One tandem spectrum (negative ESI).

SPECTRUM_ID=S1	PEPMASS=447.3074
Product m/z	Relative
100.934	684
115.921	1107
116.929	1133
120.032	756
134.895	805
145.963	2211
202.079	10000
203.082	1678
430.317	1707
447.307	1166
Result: No formula scored well. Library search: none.
